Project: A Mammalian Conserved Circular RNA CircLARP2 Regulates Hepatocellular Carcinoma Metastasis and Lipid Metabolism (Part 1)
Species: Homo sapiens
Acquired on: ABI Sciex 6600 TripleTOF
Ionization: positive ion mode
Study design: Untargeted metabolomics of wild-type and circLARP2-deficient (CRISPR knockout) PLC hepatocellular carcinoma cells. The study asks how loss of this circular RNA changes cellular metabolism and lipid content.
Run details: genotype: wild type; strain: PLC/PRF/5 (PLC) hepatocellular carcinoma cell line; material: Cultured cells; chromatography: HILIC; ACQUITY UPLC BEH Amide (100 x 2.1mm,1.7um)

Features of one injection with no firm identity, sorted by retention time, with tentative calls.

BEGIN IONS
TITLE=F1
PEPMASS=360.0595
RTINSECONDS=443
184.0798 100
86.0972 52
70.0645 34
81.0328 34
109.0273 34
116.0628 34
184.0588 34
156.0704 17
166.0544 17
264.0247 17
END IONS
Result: Fragments with one fitting formula: 86.0972 C5H12N+, 70.0645 C4H8N+. Candidate ion formulas, none certain: C12H15N3O8P+, score 0.11.

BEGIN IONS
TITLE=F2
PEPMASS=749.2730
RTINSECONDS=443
488.1915 100
617.2255 60
617.2046 40
262.1011 20
417.1154 20
444.1499 20
488.1418 20 C13H30NO18+
558.2034 20 C21H36NO16+
576.2047 20
576.2383 20
END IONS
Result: Best ion formula, uncertain: C28H49N2O21+. A better scan would help confirm this.

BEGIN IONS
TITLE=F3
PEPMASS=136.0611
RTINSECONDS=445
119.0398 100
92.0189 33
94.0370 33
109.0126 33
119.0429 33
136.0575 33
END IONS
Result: Best ion formula, uncertain: C5H6N5+. Some main peaks are unassigned, so the spectrum may be mixed.

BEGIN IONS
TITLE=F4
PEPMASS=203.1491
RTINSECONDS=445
70.0657 100 C4H8N+
71.0620 40
116.0674 16
46.0640 14 C2H8N+
88.0840 11
158.1277 10 C7H16N3O+ (CH3NO lost)
72.0832 7
72.0784 5
57.0452 3
43.0276 2
END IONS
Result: Likely Symmetric dimethylarginine, CN=C(NC)NCCCC(N)C(=O)O (C8H18N4O2, [M+H]+). A better scan would help confirm this.
Candidates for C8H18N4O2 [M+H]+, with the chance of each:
  Symmetric dimethylarginine, CN=C(NC)NCCCC(N)C(=O)O (0.87)
  something else (0.13)

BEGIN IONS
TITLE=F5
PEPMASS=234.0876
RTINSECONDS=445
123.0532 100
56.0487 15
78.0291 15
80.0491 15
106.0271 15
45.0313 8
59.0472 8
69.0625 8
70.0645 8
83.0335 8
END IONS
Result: Fragments with one fitting formula: 80.0491 C5H6N+, 70.0645 C4H8N+, 56.0487 C3H6N+.

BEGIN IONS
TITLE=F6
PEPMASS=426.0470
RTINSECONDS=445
136.0625 100
97.0270 8
213.1237 8 C10H17N2O3+
86.1012 3
97.0353 3
119.0414 3
145.0645 3
165.0582 3
177.9939 3
193.9963 3
END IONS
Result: Likely formula C11H16N5O9PS ([M+H]+, ion C11H17N5O9PS+).
Candidates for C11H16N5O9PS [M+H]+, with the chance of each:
  CS(=O)(=O)OP(=O)(O)OCC1OC(n2cnc3c(N)ncnc32)C(O)C1O (in silico) (0.19)
  Nc1ncnc2c1ncn2C1OC(COP(=O)(O)CS(=O)(=O)O)C(O)C1O (0.04)
  something else (0.77)

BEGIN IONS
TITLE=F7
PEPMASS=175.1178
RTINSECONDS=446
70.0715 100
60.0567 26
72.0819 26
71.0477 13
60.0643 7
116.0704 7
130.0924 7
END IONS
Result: The ion is C6H15N4O2+. A better scan would help confirm this. Some main peaks are unassigned, so the spectrum may be mixed.

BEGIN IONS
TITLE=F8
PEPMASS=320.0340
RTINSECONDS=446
85.0443 100
140.9892 100 C2H2N2NaO4+
146.0511 100
199.0034 100 C6H8NaO4S+
201.0245 100 C5H13O4S2+
232.9936 100
263.0096 100
275.0005 100
275.0168 100
320.0369 100 C8H15N3NaO5S2+ (precursor)
END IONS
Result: Best ion formula, uncertain: C8H15N3NaO5S2+. Another ion of the same compound would help confirm this.

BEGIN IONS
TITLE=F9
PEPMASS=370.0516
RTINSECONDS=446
158.0499 100
120.9624 97
119.0030 40
119.0122 34
136.0525 27
97.0311 20
250.0979 20
220.0785 14 C7H11N5NaO2+
235.0056 14
272.0722 14
END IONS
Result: Best ion formula, uncertain: C10H14N5NaO7P+. A better scan would help confirm this.

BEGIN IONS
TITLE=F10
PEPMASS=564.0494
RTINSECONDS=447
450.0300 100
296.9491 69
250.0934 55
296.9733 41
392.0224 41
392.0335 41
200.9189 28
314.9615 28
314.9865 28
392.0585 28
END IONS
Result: Best ion formula, uncertain: C15H21N5NaO13P2+. A better scan would help confirm this.

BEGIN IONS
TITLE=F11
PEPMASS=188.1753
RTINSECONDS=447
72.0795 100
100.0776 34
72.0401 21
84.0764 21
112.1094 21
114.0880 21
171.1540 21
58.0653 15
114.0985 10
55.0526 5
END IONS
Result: The ion is C9H22N3O+. A better scan would help confirm this. Some main peaks are unassigned, so the spectrum may be mixed.

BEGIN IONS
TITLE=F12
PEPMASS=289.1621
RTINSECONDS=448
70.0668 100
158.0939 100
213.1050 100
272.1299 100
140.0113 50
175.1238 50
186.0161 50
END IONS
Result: The ion is C10H21N6O4+. A better scan would help confirm this. Some main peaks are unassigned, so the spectrum may be mixed.

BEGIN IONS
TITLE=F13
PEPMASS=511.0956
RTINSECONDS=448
452.0203 100 C11H17N3NaO11P2+ (C3H9N lost)
322.9644 80
86.0946 60
226.9394 60
340.9980 60
70.0633 40
328.0222 40
400.0507 40
452.0501 40 C13H21NNaO11P2+ (CH5N3 lost)
72.0795 20 C4H10N+
END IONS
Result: Tentatively Citicoline, C[N+](C)(C)CCOP(=O)(O)OP(=O)([O-])OCC1OC(n2ccc(N)nc2=O)C(O)C1O or a related isomer (C14H26N4O11P2, [M+Na]+).
Candidates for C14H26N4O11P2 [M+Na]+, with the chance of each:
  Citicoline, C[N+](C)(C)CCOP(=O)(O)OP(=O)([O-])OCC1OC(n2ccc(N)nc2=O)C(O)C1O (0.33)
  something else (0.67)

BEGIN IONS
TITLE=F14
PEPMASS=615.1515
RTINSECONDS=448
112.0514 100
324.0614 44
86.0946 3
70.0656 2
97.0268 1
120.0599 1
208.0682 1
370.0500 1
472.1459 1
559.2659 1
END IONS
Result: Likely CMP-N-acetyl-beta-neuraminate, CC(=O)NC1C(O)CC(OP(=O)(O)OCC2OC(n3ccc(N)nc3=O)C(O)C2O)(C(=O)O)OC1C(O)C(O)CO (C20H31N4O16P, [M+H]+). Class: Pyrimidine nucleotides.
Candidates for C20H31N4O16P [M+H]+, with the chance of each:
  CMP-N-acetyl-beta-neuraminate, CC(=O)NC1C(O)CC(OP(=O)(O)OCC2OC(n3ccc(N)nc3=O)C(O)C2O)(C(=O)O)OC1C(O)C(O)CO (0.79)
  something else (0.21)

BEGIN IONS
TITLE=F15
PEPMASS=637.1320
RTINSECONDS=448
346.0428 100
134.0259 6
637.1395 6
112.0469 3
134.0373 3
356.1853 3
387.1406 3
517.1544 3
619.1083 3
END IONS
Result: Likely CMP-N-acetyl-beta-neuraminate, CC(=O)NC1C(O)CC(OP(=O)(O)OCC2OC(n3ccc(N)nc3=O)C(O)C2O)(C(=O)O)OC1C(O)C(O)CO (C20H31N4O16P, [M+Na]+).
Candidates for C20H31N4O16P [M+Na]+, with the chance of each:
  CMP-N-acetyl-beta-neuraminate, CC(=O)NC1C(O)CC(OP(=O)(O)OCC2OC(n3ccc(N)nc3=O)C(O)C2O)(C(=O)O)OC1C(O)C(O)CO (0.78)
  something else (0.22)

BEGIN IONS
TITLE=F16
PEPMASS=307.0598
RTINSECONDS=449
186.0236 100
243.0411 72 C9H11N2O4S+ (CH2O2 + H2O lost)
140.0112 57
158.0267 42 C6H8NO2S+
112.0215 31 C5H6NS+
116.0187 27
168.0082 17
215.0416 17
76.0371 10
82.0261 10
END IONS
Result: Likely formula C10H14N2O7S ([M+H]+, ion C10H15N2O7S+).

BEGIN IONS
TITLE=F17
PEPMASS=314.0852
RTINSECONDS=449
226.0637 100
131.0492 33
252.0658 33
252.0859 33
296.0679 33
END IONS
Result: Best ion formula, uncertain: C11H17NNaO8+. Another ion of the same compound would help confirm this.

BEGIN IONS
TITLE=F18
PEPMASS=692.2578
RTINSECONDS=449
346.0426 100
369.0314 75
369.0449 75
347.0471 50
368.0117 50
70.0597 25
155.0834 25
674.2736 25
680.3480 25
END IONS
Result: Candidate ion formulas, none certain: C37H43NO10P+, score 0.26. The spectrum may be mixed.

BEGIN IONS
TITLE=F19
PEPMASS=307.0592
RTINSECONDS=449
140.0162 100 C6H6NOS+
186.0178 79
243.0389 64
112.0215 33 C5H6NS+
158.0231 26
215.0478 21 C8H11N2O3S+ (C2H4O4 lost)
214.0145 19 C8H8NO4S+ (C2H7NO3 lost)
116.0111 18
168.0064 10
168.0173 10
END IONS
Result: Likely formula C10H14N2O7S ([M+H]+, ion C10H15N2O7S+).
Candidates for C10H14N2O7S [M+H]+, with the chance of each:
  N-(4-oxoglutaryl)-cysteinylglycine, O=C(O)CNC(=O)C(CS)NC(=O)CCC(=O)C(=O)O (0.20)
  O=C(O)CCC(=O)C(=O)NC(CS)C(=O)NCC(=O)O (in silico) (0.03)
  something else (0.77)

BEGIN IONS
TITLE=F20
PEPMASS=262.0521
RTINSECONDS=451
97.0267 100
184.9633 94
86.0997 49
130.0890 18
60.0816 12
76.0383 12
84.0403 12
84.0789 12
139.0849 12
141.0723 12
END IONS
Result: Fragments with one fitting formula: 76.0383 C2H6NO2+, 60.0816 C3H10N+.

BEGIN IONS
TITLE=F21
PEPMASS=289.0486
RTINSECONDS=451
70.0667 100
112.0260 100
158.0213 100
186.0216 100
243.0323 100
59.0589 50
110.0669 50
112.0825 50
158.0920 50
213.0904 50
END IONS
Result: Best ion formula, uncertain: C10H13N2O6S+. A better scan would help confirm this.

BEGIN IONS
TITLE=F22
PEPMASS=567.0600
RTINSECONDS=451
97.0311 100
136.0591 100 C4H10NO4+
310.1841 50
348.0431 50
END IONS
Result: Best ion formula, uncertain: C15H25N2O17P2+.

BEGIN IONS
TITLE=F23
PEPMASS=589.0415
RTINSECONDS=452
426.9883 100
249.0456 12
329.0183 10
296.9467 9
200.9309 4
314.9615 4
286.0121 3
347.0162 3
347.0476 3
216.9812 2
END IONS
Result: The ion is C15H24N2NaO17P2+.

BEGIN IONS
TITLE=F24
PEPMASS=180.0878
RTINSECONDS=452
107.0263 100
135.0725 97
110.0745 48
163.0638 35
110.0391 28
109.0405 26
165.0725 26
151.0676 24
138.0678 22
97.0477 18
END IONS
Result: Best ion formula, uncertain: C7H10N5O+. A better scan would help confirm this. Some main peaks are unassigned, so the spectrum may be mixed.

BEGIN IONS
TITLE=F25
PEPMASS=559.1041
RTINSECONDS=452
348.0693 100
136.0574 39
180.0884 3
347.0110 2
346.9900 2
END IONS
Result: Candidate ion formulas, none certain: C18H25N4NaO13P+, score 0.10.

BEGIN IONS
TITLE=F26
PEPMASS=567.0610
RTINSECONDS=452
97.0269 100 C5H5O2+
405.0186 100
70.0610 50
310.1667 50
348.0588 50 C9H20NO9P2+
END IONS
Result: Tentatively Uridine diphosphate glucose, O=c1nc(O)ccn1C1OC(COP(=O)(O)OP(=O)(O)OC2OC(CO)C(O)C(O)C2O)C(O)C1O or a related isomer (C15H24N2O17P2, [M+H]+). A better scan would help confirm this.
Candidates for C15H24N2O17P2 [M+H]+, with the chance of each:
  Uridine diphosphate glucose, O=c1nc(O)ccn1C1OC(COP(=O)(O)OP(=O)(O)OC2OC(CO)C(O)C(O)C2O)C(O)C1O (0.53)
  O=c1ccn(C2OC(COP(=O)(O)OP(=O)(O)OC3OC(C(O)CO)C(O)C3O)C(O)C2O)c(=O)[nH]1 (0.06)
  O=c1ccn(C2OC(COP(=O)(O)OP(=O)(O)OC3C(O)C(O)C(O)C(O)C3O)C(O)C2O)c(=O)[nH]1 (0.03)
  something else (0.38)

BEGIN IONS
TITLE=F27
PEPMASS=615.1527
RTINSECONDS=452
112.0500 100 C4H6N3O+
324.0464 26
86.0920 3
97.0227 1
120.0630 1
323.0531 1
329.1100 1
412.2222 1
426.9709 1
426.9912 1
END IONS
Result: Tentatively CMP-N-acetyl-beta-neuraminate, CC(=O)NC1C(O)CC(OP(=O)(O)OCC2OC(n3ccc(N)nc3=O)C(O)C2O)(C(=O)O)OC1C(O)C(O)CO (C20H31N4O16P, [M+H]+).
Candidates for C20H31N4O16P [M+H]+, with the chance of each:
  CMP-N-acetyl-beta-neuraminate, CC(=O)NC1C(O)CC(OP(=O)(O)OCC2OC(n3ccc(N)nc3=O)C(O)C2O)(C(=O)O)OC1C(O)C(O)CO (0.66)
  something else (0.34)

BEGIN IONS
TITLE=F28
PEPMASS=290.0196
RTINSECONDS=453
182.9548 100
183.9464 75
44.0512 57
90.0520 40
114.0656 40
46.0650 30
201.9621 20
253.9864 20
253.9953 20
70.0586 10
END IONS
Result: Fragments with one fitting formula: 46.0650 C2H8N+.

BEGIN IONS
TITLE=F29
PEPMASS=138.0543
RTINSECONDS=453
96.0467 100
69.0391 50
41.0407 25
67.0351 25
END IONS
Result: The ion is C7H8NO2+. A better scan would help confirm this. Some main peaks are unassigned, so the spectrum may be mixed.

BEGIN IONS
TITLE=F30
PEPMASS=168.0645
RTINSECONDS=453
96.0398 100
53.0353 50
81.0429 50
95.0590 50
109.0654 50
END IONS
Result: Best ion formula, uncertain: C8H10NO3+. Another ion of the same compound would help confirm this.
